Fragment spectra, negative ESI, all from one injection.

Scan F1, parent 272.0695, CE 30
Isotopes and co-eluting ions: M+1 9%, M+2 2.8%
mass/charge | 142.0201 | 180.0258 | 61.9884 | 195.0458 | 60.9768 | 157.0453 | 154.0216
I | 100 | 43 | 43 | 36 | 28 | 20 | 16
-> Best ion formula, uncertain: C10H14N3O4S-. This scan alone may not settle the call. Elutes at 304 s.

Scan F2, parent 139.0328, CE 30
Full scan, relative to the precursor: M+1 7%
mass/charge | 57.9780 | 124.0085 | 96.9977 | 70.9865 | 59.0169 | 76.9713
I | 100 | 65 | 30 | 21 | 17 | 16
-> Best ion formula, uncertain: C6H7N2S-. This scan alone may not settle the call. Much of the strong signal is not assigned to this ion. Elutes at 294 s.

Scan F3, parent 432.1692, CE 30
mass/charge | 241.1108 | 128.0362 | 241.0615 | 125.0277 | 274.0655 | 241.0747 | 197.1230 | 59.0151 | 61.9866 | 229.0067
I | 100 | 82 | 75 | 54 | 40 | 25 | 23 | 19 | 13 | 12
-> Fragments with one fitting formula: 59.0151 C2H3O2-. The spectrum may be mixed. Elutes at 294 s.

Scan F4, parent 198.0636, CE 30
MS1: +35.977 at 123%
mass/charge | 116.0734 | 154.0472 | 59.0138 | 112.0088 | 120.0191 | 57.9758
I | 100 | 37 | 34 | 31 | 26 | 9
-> Neutral losses: C6H6 to 120.0191. Fragments with one fitting formula: 59.0138 C2H3O2-. Elutes at 293 s.

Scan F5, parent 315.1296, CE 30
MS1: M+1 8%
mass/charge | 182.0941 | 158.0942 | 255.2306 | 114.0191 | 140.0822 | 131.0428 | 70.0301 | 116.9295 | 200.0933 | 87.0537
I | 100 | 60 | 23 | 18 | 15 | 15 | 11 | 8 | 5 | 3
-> Best ion formula, uncertain: C12H19N4O6-. Elutes at 310 s.

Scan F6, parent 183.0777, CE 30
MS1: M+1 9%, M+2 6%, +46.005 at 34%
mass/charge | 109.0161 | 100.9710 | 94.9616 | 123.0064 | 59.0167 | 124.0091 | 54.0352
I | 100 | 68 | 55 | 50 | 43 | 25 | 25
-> Best ion formula, uncertain: C8H11N2O3-. This ion alone may not settle the call. Much of the strong signal is not assigned to this ion. Elutes at 313 s.

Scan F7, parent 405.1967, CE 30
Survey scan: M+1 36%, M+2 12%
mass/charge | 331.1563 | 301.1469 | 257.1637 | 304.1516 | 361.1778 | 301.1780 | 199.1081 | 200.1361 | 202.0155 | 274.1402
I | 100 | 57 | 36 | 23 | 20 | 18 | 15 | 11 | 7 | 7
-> Best ion formula, uncertain: C16H29N4O8-. This ion alone may not settle the call. Elutes at 299 s.

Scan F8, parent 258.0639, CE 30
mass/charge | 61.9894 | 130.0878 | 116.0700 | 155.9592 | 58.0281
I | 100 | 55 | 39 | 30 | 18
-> Candidate ion formulas, none certain: C7H16NO7S-, score 0.57. Fragments with one fitting formula: 116.0700 C5H10NO2-, 58.0281 C2H4NO-. The spectrum may be mixed. Elutes at 301 s.

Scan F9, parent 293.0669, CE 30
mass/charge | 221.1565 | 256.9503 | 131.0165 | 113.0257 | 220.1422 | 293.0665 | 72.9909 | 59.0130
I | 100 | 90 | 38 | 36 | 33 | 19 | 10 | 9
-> Best ion formula, uncertain: C14H13O7-. This scan alone may not settle the call. Much of the strong signal is not assigned to this ion. The spectrum may be mixed. Elutes at 295 s.

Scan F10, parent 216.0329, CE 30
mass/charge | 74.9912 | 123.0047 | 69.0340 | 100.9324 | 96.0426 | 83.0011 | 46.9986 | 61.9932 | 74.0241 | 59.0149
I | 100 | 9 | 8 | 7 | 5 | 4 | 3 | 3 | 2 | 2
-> Best ion formula, uncertain: C8H10NO4S-. Elutes at 292 s.

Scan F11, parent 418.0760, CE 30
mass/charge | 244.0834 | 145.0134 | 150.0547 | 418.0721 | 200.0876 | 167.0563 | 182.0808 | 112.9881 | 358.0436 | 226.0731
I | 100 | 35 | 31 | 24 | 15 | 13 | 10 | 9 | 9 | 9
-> Not annotated. Elutes at 319 s.

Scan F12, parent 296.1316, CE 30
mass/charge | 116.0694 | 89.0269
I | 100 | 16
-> Best ion formula, uncertain: C12H18N5O4-. This scan alone may not settle the call. Elutes at 291 s.

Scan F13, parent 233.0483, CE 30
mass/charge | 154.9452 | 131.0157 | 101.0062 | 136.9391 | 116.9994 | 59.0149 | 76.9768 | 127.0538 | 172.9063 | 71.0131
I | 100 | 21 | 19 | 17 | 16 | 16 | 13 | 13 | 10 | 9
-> Fragments with one fitting formula: 71.0131 C3H3O2-, 59.0149 C2H3O2-. The spectrum may be mixed. Elutes at 298 s.

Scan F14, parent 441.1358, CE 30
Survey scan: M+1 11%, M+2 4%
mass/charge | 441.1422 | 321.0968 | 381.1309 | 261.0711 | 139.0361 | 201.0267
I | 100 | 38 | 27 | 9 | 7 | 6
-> Composition C20H25O11-; not identified further. This scan alone may not settle the call. Elutes at 291 s.

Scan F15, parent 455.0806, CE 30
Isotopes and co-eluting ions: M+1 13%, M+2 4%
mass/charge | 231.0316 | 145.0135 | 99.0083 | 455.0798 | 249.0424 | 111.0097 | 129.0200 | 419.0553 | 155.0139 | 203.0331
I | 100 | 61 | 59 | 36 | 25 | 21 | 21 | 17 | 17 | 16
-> Candidate ion formulas, none certain: C13H20N4O12P-, score 0.61. Top candidate: [M-H]- of C13H21N4O12P. Elutes at 315 s.

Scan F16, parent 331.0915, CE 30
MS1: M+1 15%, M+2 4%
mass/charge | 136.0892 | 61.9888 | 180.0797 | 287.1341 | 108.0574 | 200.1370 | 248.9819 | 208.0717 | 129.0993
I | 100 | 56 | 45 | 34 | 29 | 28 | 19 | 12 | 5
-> Best ion formula, uncertain: C15H20ClO6-. This ion alone may not settle the call. Elutes at 297 s.

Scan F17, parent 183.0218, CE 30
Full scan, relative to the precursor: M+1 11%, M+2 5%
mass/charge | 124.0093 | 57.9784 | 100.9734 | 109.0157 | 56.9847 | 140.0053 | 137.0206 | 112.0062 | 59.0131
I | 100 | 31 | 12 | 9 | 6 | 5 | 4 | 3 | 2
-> Best ion formula, uncertain: C7H7N2O2S-. Elutes at 294 s.

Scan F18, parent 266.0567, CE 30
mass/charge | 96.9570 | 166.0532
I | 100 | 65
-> Best ion formula, uncertain: C13H13O4S-. What was isolated is the M+1 isotope of that ion. Elutes at 318 s.

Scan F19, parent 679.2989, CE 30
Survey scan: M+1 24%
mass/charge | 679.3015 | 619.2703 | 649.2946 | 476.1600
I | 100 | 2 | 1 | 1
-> Ion C40H43N2O8-, likely [M-H]- of C40H44N2O8; structure open. This scan alone may not settle the call. Elutes at 307 s.
Chance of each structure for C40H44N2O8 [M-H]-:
  O=C1CCC2(O)C3Cc4cc(-c5cc6c7c(c5O)OC5C(=O)CCC8(O)C(C6)N(CC6CC6)CCC758)c(O)c5c4C2(CCN3CC2CC2)C1O5 (0.36)
  other (0.64)

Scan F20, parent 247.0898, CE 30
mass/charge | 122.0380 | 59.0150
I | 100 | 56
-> Best ion formula, uncertain: C9H15N2O6-. This ion alone may not settle the call. Elutes at 318 s.

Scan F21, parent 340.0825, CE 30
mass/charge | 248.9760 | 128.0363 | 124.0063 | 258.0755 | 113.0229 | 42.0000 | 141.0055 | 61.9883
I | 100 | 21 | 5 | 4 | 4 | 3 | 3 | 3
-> Candidate ion formulas, none certain: C15H18NO6S-, score 0.43. Elutes at 293 s.

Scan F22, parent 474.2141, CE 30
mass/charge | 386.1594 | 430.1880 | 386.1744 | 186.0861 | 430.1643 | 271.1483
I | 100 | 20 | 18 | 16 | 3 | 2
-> Best ion formula, uncertain: C19H32N5O9-. Elutes at 296 s.

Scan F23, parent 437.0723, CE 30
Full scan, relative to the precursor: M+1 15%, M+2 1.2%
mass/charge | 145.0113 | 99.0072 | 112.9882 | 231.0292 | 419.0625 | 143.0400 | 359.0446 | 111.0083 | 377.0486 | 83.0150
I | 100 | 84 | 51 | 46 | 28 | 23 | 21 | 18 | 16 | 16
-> Neutral losses: H2O to 419.0625. Fragments with one fitting formula: 83.0150 C4H3O2-. Elutes at 315 s.

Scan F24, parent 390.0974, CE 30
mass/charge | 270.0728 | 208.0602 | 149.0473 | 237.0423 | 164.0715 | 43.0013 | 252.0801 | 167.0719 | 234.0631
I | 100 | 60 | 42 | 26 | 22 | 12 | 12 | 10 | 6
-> Candidate ion formulas, none certain: C14H20N3O8S-, score 0.13. Elutes at 319 s.

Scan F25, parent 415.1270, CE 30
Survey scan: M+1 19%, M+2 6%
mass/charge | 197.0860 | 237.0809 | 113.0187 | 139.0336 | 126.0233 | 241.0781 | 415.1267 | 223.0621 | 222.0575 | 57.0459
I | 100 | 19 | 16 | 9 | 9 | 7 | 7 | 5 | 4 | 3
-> Candidate ion formulas, none certain: C16H23N4O7S-, score 0.21. Elutes at 314 s.

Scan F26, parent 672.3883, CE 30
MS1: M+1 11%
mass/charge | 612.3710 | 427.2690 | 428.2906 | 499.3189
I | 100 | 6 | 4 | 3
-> Candidate ion formulas, none certain: C41H54NO7-, score 0.23; C34H58NO12-, score 0.18. Neutral losses: C2H4O2 to 612.3710. Elutes at 303 s.

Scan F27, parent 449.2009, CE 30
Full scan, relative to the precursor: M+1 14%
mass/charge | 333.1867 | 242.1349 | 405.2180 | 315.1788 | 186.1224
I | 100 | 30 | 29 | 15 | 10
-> Composition C21H29N4O7-; not identified further. This scan alone may not settle the call. Much of the strong signal is not assigned to this ion. Elutes at 302 s.

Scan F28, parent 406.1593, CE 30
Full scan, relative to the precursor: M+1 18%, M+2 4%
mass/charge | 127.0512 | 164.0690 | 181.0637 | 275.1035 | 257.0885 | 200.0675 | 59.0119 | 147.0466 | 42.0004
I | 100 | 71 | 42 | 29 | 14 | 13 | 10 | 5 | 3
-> Candidate ion formulas, none certain: C19H24N3O7-, score 0.42. Fragments with one fitting formula: 59.0119 C2H3O2-. Elutes at 314 s.

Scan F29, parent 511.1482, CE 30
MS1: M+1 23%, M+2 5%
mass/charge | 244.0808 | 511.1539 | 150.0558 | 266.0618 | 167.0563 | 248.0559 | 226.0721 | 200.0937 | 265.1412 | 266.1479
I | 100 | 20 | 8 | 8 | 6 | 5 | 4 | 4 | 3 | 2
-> Candidate ion formulas, none certain: C21H27N4O9S-, score 0.09. Elutes at 318 s.

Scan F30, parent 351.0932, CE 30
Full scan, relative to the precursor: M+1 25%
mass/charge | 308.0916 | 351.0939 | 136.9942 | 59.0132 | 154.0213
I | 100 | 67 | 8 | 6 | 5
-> Neutral losses: HNCO to 308.0916. Fragments with one fitting formula: 59.0132 C2H3O2-. Elutes at 300 s.

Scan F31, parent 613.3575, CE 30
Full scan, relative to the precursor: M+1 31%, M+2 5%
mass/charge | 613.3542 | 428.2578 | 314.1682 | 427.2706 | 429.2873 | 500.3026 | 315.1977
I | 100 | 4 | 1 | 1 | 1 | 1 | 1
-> Candidate ion formulas, none certain: C32H53O11-, score 0.49. Elutes at 305 s.

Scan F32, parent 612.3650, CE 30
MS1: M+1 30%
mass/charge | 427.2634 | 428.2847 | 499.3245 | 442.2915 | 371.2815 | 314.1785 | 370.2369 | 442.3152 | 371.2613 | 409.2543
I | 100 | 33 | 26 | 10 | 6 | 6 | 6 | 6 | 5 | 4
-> Candidate ion formulas, none certain: C32H55NO8P-, score 0.58. Top candidate: [M-H]- of C32H56NO8P. Elutes at 301 s.

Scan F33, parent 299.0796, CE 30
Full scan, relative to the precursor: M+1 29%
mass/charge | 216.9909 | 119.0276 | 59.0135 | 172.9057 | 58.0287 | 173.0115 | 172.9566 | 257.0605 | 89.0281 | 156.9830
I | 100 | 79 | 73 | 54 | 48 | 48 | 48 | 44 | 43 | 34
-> Fragments with one fitting formula: 59.0135 C2H3O2-, 58.0287 C2H4NO-. Elutes at 300 s.

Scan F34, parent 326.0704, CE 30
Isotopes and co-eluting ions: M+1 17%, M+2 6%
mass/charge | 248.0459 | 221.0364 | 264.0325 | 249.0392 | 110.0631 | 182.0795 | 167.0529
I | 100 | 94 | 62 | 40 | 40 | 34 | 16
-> Candidate ion formulas, none certain: C14H11F3N3O3-, score 0.09. Elutes at 318 s.

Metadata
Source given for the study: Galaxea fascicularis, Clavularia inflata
MS platform: ABI Sciex 6600 TripleTOF
Treatment: control (27 °C)
Method: HILIC, negative mode
Time: 72 h
Material: whole coral holobiont
Run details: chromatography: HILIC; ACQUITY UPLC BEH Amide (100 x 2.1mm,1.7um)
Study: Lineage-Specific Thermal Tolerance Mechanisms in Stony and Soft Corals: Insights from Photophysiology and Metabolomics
